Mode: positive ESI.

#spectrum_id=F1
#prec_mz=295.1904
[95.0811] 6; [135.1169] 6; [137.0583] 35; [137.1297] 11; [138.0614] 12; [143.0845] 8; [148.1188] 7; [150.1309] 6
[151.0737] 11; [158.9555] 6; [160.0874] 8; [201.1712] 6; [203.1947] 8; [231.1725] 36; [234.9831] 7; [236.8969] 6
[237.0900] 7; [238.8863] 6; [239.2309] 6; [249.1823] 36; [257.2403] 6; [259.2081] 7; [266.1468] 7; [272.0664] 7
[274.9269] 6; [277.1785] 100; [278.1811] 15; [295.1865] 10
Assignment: Tentative composition C17H27O4+. Eluted at 276 s.
Annotated peaks: m/z 135.1169 C10H15+ loss of C7H12O4 | m/z 137.0583 C8H9O2+ loss of C9H18O2 | m/z 143.0845 C11H11+ loss of C6H16O4 | m/z 151.0737 C9H11O2+ loss of C8H16O2 | m/z 231.1725 C16H23O+ loss of CH2O2 + H2O | m/z 249.1823 C16H25O2+ loss of CH2O2 | m/z 277.1785 C17H25O3+ loss of H2O

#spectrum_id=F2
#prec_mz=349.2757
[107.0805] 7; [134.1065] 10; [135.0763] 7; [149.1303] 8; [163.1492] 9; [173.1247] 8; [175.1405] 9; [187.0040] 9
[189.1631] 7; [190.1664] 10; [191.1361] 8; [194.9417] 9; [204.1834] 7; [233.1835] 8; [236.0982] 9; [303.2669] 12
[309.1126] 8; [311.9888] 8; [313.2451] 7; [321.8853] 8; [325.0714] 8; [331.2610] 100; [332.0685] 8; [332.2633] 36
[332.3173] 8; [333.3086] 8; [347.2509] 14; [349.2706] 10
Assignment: Tentative composition C22H37O3+. Eluted at 312 s.
Annotated peaks: m/z 163.1492 C12H19+ loss of C10H18O3 | m/z 189.1631 C14H21+ loss of C8H16O3 | m/z 303.2669 C21H35O+ loss of CH2O2 | m/z 331.2610 C22H35O2+ loss of H2O | m/z 349.2706 C22H37O3+ precursor

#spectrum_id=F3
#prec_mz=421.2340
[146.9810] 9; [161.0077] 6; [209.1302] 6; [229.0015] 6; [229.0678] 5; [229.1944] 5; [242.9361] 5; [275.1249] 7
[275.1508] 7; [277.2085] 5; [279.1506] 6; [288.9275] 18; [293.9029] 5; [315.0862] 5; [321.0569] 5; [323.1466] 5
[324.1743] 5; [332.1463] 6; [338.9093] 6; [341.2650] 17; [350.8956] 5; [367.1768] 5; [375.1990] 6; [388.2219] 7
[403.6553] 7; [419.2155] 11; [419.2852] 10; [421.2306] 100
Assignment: Tentative composition C18H39NaO7P+. This scan alone may not settle the call. Eluted at 362 s.

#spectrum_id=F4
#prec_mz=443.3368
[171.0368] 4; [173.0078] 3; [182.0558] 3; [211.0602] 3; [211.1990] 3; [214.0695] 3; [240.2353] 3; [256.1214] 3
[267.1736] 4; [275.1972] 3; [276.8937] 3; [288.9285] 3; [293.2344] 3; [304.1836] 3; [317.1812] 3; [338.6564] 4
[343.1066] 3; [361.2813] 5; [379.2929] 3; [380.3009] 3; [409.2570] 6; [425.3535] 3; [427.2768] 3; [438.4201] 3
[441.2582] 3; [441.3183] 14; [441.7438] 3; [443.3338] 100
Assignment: Tentative composition C23H48NaO6+. Another ion of the same compound would help confirm this. Eluted at 400 s.

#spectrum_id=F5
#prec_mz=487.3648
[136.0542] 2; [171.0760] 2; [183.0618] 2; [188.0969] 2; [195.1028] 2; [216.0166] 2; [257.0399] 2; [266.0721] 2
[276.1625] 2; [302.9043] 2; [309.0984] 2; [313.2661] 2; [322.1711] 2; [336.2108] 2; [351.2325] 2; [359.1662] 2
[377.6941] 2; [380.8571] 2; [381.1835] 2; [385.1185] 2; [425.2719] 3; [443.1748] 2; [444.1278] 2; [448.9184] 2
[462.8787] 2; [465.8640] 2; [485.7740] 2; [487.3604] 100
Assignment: Tentative composition C25H52NaO7+. Another ion of the same compound would help confirm this. Eluted at 407 s.

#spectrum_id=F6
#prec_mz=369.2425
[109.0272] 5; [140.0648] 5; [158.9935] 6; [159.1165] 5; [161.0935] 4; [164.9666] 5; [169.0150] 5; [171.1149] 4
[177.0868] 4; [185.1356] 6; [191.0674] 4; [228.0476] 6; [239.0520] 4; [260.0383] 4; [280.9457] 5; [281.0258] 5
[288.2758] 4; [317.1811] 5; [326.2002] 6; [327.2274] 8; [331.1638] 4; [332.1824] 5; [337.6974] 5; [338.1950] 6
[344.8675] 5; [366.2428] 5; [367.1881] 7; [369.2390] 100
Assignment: Tentative composition C22H34NaO3+. This scan alone may not settle the call. Eluted at 452 s.

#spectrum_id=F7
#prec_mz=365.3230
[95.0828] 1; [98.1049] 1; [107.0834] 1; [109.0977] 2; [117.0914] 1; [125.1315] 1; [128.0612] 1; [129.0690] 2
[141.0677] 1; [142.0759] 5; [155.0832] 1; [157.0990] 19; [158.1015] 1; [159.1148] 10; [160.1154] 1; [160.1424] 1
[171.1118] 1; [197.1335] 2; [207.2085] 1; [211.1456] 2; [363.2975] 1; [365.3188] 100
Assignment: Tentative composition C27H41+. Eluted at 462 s.

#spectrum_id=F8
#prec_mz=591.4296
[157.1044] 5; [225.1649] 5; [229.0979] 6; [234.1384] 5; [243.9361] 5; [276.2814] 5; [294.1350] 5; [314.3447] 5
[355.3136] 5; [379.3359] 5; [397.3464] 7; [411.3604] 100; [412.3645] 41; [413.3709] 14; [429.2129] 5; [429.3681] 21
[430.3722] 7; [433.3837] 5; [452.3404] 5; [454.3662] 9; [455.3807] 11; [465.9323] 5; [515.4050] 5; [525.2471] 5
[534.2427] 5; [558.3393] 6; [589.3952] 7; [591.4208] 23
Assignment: C35H59O7+; most likely C35H58O7 as [M+H]+. No structure assigned. This scan alone may not settle the call. Eluted at 479 s.
Candidates for C35H58O7 [M+H]+, with the chance of each: 0.33 CCC(CCC(C)C1CCC2C3C(=O)C=C4CC(OC5OC(CO)C(O)C(O)C5O)CCC4(C)C3CCC12C)C(C)C | 0.67 something else
Annotated peaks: m/z 225.1649 C17H21+ | m/z 379.3359 C28H43+ | m/z 397.3464 C28H45O+ loss of C7H14O6 | m/z 411.3604 C29H47O+ loss of C6H12O6 | m/z 429.3681 C29H49O2+ loss of C6H10O5 | m/z 515.4050 C33H55O4+ loss of C2H4O3 | m/z 591.4208 C35H59O7+ precursor

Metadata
Source: Cyanobacteria
Instrument: maXis
Preparation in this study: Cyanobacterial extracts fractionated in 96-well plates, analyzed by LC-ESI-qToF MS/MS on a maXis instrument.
Sample metadata: method: LC-ESI-qToF MS/MS, maXis
Data set: Cyanobacteria
Repository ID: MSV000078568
